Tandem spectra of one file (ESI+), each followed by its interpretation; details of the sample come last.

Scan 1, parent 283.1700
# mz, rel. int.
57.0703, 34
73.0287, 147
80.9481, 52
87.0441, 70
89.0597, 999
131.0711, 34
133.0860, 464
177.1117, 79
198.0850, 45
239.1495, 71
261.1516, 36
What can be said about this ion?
Fragments with one fitting formula: 89.0597 C4H9O2+, 87.0441 C4H7O2+, 73.0287 C3H5O2+. Commonly read as 89.0597 (polyethylene glycol unit), though other structures fit. No confident formula. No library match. RT 3.7 min.

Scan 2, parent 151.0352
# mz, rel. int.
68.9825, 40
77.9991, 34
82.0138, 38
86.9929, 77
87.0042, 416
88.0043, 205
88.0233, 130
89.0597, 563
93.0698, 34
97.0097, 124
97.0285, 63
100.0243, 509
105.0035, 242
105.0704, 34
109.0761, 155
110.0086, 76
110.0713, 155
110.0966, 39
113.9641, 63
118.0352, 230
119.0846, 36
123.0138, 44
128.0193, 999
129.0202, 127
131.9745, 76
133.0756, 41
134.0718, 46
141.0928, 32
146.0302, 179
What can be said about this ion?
Reads as magnesium adduct ion (MgC5H7N2O2+). A better scan would help confirm this. RT 3.7 min.

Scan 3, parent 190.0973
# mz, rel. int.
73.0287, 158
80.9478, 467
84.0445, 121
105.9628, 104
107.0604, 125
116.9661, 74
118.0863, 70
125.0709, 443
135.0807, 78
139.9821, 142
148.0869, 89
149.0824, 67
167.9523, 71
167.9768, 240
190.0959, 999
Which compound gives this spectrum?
Mass differences fit C2H2O to 148.0869. Fragments with one fitting formula: 107.0604 C6H7N2+, 84.0445 C4H6NO+. Commonly read as 84.0445 (glutamate or glutamine fragment), though other structures fit. No confident formula. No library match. RT 3.8 min.

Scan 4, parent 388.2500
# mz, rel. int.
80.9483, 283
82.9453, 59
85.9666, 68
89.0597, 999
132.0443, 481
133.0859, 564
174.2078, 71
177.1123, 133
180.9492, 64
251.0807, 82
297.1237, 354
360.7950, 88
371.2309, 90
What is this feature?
Fragments with one fitting formula: 89.0597 C4H9O2+. Commonly read as 89.0597 (polyethylene glycol unit), though other structures fit. Candidate ion formulas, none certain: C20H38NO4S+, score 0.12. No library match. RT 3.8 min.

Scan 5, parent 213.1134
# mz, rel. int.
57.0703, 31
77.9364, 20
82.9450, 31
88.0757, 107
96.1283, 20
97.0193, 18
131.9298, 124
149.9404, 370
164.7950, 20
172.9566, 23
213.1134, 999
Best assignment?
Likely inorganic or metal-containing ion. RT 3.8 min.

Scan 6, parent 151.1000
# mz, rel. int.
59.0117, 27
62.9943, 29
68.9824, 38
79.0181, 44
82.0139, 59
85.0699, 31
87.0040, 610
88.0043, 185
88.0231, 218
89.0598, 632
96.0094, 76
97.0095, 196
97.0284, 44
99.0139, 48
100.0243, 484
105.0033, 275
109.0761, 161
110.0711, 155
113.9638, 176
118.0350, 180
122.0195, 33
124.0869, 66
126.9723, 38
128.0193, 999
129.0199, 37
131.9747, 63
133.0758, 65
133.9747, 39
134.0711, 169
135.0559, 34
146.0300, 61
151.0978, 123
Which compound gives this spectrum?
No confident formula. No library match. RT 3.8 min.

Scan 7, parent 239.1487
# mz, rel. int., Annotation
57.0705, 23, 
73.0286, 56, C3H5O2+ (C7H18O4 lost)
87.0440, 51, C4H7O2+ (C6H16O4 lost)
89.0597, 999, C4H9O2+ (piece *CCOCCO)
123.9455, 23, 
133.0858, 369, C6H13O3+ (piece *CCOCCOCCO)
151.0963, 29, 
151.9785, 34, 
156.9252, 32, 
165.0948, 22, 
177.1124, 39, 
195.1230, 102, C8H19O5+ (C2H4O lost)
239.1507, 28, C10H23O6+ (precursor)
Identity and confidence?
Likely pentaethylene glycol, OCCOCCOCCOCCOCCO (C10H22O6, [M+H]+). Class: Organooxygen compounds. RT 3.8 min.
Structure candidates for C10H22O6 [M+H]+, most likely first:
- pentaethylene glycol, OCCOCCOCCOCCOCCO, p=86%
- none of these, p=14%

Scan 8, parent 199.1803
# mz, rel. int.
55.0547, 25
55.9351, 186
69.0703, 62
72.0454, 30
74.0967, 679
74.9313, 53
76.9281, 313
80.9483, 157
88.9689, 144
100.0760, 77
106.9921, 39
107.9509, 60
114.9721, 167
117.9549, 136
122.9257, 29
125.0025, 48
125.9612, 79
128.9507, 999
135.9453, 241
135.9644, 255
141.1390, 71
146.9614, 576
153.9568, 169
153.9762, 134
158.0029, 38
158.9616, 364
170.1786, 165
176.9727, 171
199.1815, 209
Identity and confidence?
Ion formula probably C11H23N2O+. Much of the strong signal is not assigned to this ion. RT 3.8 min.

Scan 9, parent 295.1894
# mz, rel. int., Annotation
57.0703, 427, C4H9+
64.9275, 56, 
73.0287, 101, C3H5O2+
80.9480, 92, 
81.0696, 49, C6H9+
83.0856, 101, C6H11+
83.8645, 58, 
85.0285, 862, C4H5O2+
97.9278, 60, 
101.0232, 486, C4H5O3+ (C13H22O lost)
104.8461, 50, 
133.0649, 372, C9H9O+ (C8H18O3 lost)
133.1008, 88, C10H13+ (C7H14O4 lost)
135.1715, 64, 
139.1112, 240, C9H15O+ (C8H12O3 lost)
161.0963, 84, C11H13O+ (C6H14O3 lost)
175.1115, 416, C12H15O+ (C5H12O3 lost)
179.1076, 83, C11H15O2+ (C6H12O2 lost)
182.8857, 54, 
193.1223, 245, C12H17O2+ (C5H10O2 lost)
203.1063, 234, 
221.1178, 999, C13H17O3+ (C4H10O lost)
239.1273, 93, C13H19O4+ (C4H8 lost)
267.7028, 62, 
295.1918, 412, C17H27O4+ (precursor)
Best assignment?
Likely formula C17H26O4 ([M+H]+, ion C17H27O4+). RT 3.8 min.

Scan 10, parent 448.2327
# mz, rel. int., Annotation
69.0340, 33, 
80.9485, 80, 
82.9453, 50, 
86.0741, 34, 
107.0859, 69, C8H11+
119.0855, 548, C9H11+
120.0888, 348, 
125.9725, 38, 
129.0549, 59, C6H9O3+
133.0649, 999, C9H9O+
135.0811, 178, C9H11O+
136.0842, 53, 
147.0657, 54, C6H11O4+
279.1217, 166, C15H19O5+ (C9H15NO2 lost)
297.0896, 38, 
297.1337, 48, C15H21O6+ (C9H13NO lost)
306.8225, 41, 
404.1087, 42, 
What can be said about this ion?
Likely formula C24H30O7 ([M+NH4]+, ion C24H34NO7+). RT 3.8 min.

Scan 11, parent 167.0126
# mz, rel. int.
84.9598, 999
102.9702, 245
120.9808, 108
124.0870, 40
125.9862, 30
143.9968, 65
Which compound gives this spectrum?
Reads as calcium adduct ion (CaC5H7N2O2+). RT 3.8 min.

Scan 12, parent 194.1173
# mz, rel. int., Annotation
58.0656, 183, C3H8N+ (C8H8O2 lost)
89.0597, 51, 
107.0491, 25, C7H7O+ (C4H9NO lost)
133.0857, 13, 
135.0440, 543, C8H7O2+ (C3H9N lost)
136.0474, 20, 
194.1175, 999, C11H16NO2+ (precursor)
What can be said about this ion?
Likely formula C11H16NO2 ([M]+, ion C11H16NO2+). RT 3.8 min.
Structure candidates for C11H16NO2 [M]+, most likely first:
- (4-carboxyphenyl)methyl-trimethylazanium, C[N+](C)(C)Cc1ccc(C(=O)O)cc1, p=57%
- (3-carboxyphenyl)methyl-trimethylazanium, C[N+](C)(C)Cc1cccc(C(=O)O)c1, p=6%
- none of these, p=37%

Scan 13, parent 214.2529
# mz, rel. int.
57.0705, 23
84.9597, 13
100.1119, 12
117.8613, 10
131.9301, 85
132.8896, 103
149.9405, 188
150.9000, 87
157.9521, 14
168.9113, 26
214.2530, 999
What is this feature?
Ion formula probably C14H32N+. RT 3.9 min.

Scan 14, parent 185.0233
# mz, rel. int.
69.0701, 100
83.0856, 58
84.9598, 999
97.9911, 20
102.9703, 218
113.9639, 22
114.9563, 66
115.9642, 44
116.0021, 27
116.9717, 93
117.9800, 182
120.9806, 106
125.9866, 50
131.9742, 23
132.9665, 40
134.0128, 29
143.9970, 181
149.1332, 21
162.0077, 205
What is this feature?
Reads as calcium adduct ion (CaC5H9N2O3+). RT 3.9 min.

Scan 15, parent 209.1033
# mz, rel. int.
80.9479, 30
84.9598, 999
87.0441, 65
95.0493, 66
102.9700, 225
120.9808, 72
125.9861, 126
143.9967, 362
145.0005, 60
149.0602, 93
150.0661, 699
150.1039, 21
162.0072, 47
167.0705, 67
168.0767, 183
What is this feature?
Ion formula probably C9H13N4O2+. Another ion of the same compound would help confirm this. Much of the strong signal is not assigned to this ion. RT 3.9 min.

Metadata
Source given for the study: environmental samples
Instrument: Q Exactive
Study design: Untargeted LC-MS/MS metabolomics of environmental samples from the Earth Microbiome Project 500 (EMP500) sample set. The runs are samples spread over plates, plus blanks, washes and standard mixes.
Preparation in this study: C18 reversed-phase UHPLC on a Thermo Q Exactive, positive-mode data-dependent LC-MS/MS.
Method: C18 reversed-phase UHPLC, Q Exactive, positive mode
Title: EMP 500 Metabolomics
Tags: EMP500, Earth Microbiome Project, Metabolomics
